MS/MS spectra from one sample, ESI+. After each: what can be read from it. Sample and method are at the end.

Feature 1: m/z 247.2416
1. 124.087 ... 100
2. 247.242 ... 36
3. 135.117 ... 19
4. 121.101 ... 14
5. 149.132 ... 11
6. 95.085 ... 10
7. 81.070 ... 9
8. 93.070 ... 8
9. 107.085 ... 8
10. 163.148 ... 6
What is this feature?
The ion is C18H31+. Much of the strong signal is not assigned to this ion. It comes off at 7.9 min.

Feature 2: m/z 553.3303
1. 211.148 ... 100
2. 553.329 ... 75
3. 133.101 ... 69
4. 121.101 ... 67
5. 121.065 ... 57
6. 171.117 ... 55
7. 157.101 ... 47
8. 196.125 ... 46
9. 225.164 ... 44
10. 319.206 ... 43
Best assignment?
Ranked ion formulas (unconfirmed): C37H45O4+ (score 0.69, explains 100%). Top candidate: [M+H]+ of C37H44O4. Under C37H45O4+: peaks explained: 319.206 C23H27O+, 225.164 C17H21+, 211.148 C16H19+, 171.117 C13H15+, 157.101 C12H13+, 133.101 C10H13+, 121.101 C9H13+, 121.065 C8H9O+. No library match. It comes off at 7.9 min.

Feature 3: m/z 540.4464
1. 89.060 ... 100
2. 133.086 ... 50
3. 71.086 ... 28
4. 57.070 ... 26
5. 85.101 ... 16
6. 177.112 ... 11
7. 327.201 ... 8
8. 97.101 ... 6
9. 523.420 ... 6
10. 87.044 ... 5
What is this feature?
Tentatively CCCCCCCCCCCCCCOCCOCCOCCOCCOCCOCCOCCO or a related isomer (C28H58O8, [M+NH4]+). It comes off at 7.9 min.
Peak assignments: 523.420 C28H59O8+ | 327.201 C14H31O8+ | 97.101 C7H13+ | 87.044 C4H7O2+ | 85.101 C6H13+ | 71.086 C5H11+ | 57.070 C4H9+
Structure candidates for C28H58O8 [M+NH4]+, most likely first: CCCCCCCCCCCCCCOCCOCCOCCOCCOCCOCCOCCO (0.61) | none of these (0.39)

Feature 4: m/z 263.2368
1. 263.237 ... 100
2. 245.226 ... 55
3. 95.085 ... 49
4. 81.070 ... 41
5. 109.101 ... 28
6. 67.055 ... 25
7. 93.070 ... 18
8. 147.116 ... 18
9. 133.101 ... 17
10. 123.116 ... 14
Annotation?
The ion is C18H31O+. It comes off at 7.9 min.
Peak assignments: 263.237 precursor | 245.226 C18H29+ | 147.116 C11H15+ | 133.101 C10H13+ | 123.116 C9H15+ | 109.101 C8H13+ | 95.085 C7H11+ | 93.070 C7H9+ | 81.070 C6H9+ | 67.055 C5H7+

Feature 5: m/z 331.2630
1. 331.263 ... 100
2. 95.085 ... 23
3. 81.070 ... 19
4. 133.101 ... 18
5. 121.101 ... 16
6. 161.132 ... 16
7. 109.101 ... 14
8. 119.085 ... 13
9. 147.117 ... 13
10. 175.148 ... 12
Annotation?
Tentatively the lipid FA 22:4;O (C22H36O3, [M+H-H2O]+). It comes off at 8.0 min.
Peak assignments: 331.263 precursor | 175.148 C13H19+ | 161.132 C12H17+ | 147.117 C11H15+ | 133.101 C10H13+ | 121.101 C9H13+ | 119.085 C9H11+ | 109.101 C8H13+ | 95.085 C7H11+ | 81.070 C6H9+

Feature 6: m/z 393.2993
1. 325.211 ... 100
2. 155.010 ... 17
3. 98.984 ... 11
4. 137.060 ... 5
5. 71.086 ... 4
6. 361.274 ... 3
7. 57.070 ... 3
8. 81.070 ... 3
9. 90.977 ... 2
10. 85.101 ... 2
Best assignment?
Tentative composition C24H41O4+. This scan alone may not settle the call. Much of the strong signal is not assigned to this ion. It comes off at 8.0 min.

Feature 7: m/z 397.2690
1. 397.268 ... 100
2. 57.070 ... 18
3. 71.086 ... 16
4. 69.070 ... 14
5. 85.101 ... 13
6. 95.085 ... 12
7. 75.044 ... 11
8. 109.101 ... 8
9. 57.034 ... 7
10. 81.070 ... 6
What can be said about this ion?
By mass alone: 109.101 C8H13+, 95.085 C7H11+, 85.101 C6H13+, 81.070 C6H9+, 75.044 C3H7O2+, 71.086 C5H11+, 69.070 C5H9+, 57.070 C4H9+, 57.034 C3H5O+. Ranked ion formulas (unconfirmed): C21H37N2O5+ (score 0.46, explains 77%). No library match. It comes off at 8.1 min.

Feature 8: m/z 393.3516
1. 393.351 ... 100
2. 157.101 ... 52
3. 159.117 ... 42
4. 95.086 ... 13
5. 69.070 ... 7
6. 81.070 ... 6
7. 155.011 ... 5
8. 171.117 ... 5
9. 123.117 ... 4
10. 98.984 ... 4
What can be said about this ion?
Tentative composition C29H45+. Another ion of the same compound would help confirm this. It comes off at 8.2 min.
Peak assignments: 393.351 precursor | 171.117 C13H15+ | 159.117 C12H15+ | 157.101 C12H13+ | 123.117 C9H15+ | 95.086 C7H11+ | 81.070 C6H9+ | 69.070 C5H9+

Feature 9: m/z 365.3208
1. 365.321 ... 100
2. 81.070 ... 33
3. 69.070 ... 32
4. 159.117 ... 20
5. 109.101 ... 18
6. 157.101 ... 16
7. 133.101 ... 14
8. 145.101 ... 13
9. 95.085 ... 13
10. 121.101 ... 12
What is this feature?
Ranked ion formulas (unconfirmed): C27H41+ (score 0.58, explains 90%). Under C27H41+: peaks explained: 159.117 C12H15+, 157.101 C12H13+, 145.101 C11H13+, 133.101 C10H13+, 121.101 C9H13+, 109.101 C8H13+, 95.085 C7H11+, 81.070 C6H9+, 69.070 C5H9+. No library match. It comes off at 8.4 min.

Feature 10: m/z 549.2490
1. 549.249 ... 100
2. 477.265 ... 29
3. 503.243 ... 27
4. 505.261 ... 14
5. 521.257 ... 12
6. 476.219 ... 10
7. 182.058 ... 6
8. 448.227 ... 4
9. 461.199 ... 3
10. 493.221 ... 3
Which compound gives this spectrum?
Tentative composition C33H33N4O4+. It comes off at 8.4 min.
Peak assignments: 549.249 precursor | 503.243 C32H31N4O2+ | 477.265 C31H33N4O+ | 476.219 C30H28N4O2+• | 461.199 C31H27NO3+• | 448.227 C31H30NO2+
Structure candidates for C33H32N4O4 [M+H]+, most likely first: C=Cc1c(C)c2cc3nc4c5c6[nH]c(cc7nc(cc1[nH]2)C(C)=C7CC)c(C)c6C(=O)OC5(O)C(=O)CCC4C3C (0.09) | C=CC1=C(C)c2cc3[nH]c(c4c5[nH]c(cc6nc(cc1n2)C(C)=C6CC)c(C)c5C(=O)OC4=O)C(CCC=O)C3C (in silico) (0.05) | none of these (0.86)

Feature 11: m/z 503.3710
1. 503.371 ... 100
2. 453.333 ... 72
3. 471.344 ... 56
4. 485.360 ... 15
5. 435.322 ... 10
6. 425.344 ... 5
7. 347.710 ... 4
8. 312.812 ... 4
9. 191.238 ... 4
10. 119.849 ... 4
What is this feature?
Mass differences fit H2O to 485.360, CH4O to 471.344. No confident formula. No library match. It comes off at 8.4 min.

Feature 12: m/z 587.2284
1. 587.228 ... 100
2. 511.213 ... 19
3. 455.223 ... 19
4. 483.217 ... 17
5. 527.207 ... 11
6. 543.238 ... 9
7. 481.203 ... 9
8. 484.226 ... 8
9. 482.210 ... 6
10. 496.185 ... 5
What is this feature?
C35H31N4O5+; most likely C35H30N4O5 as [M+H]+. No structure assigned. It comes off at 8.4 min.
Peak assignments: 587.228 precursor | 543.238 C34H31N4O3+ | 527.207 C33H27N4O3+ | 511.213 C33H27N4O2+ | 484.226 C34H30NO2+ | 482.210 C34H28NO2+
Structure candidates for C35H30N4O5 [M+H]+, most likely first: C=CC1=C(C)c2cc3[nH]c(c(C=CC(=O)O)c3C)c3c4nc(cc5[nH]c(cc1n2)c(C)c5C=C)C(C)=C4C(=O)C3C(=O)OC (0.30) | none of these (0.70)

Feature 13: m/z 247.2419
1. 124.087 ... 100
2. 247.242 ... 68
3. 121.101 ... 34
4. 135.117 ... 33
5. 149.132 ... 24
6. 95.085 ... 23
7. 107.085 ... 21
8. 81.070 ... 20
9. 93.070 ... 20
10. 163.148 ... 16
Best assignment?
The ion is C18H31+. It comes off at 8.4 min.
Peak assignments: 247.242 precursor | 163.148 C12H19+ | 149.132 C11H17+ | 135.117 C10H15+ | 121.101 C9H13+ | 107.085 C8H11+ | 95.085 C7H11+ | 93.070 C7H9+ | 81.070 C6H9+
Structure candidates, most likely first: octadeca-7,9,12-trien-6-ol, CCCCCC=CCC=CC=CC(O)CCCCC as [M+H-H2O]+ (0.16) | octadeca-9,12,15-trien-8-ol, CCC=CCC=CCC=CC(O)CCCCCCC as [M+H-H2O]+ (0.08) | octadeca-3,6,9,12-tetraene, CCC=CCC=CCC=CCC=CCCCCC as [M+H]+ (0.06) | none of these (0.70)

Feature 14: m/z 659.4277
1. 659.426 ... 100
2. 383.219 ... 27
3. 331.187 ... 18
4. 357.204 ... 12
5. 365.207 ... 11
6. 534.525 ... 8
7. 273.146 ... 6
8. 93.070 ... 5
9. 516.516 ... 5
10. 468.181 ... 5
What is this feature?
Tentative composition C40H60NaO6+. It comes off at 8.4 min.
Peak assignments: 659.426 precursor | 383.219 C22H32NaO4+ | 365.207 C22H30NaO3+ | 357.204 C20H30NaO4+ | 331.187 C18H28NaO4+ | 273.146 C15H22NaO3+ | 93.070 C7H9+

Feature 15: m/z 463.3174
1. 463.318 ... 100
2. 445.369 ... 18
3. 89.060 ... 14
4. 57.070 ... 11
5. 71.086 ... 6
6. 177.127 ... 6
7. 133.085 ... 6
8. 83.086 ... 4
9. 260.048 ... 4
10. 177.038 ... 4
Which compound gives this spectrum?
By mass alone: 133.085 C6H13O3+, 89.060 C4H9O2+, 83.086 C6H11+, 71.086 C5H11+, 57.070 C4H9+. No confident formula. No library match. It comes off at 8.7 min.

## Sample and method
Source given for the study: environmental samples
Mass spectrometer: Q Exactive
Method: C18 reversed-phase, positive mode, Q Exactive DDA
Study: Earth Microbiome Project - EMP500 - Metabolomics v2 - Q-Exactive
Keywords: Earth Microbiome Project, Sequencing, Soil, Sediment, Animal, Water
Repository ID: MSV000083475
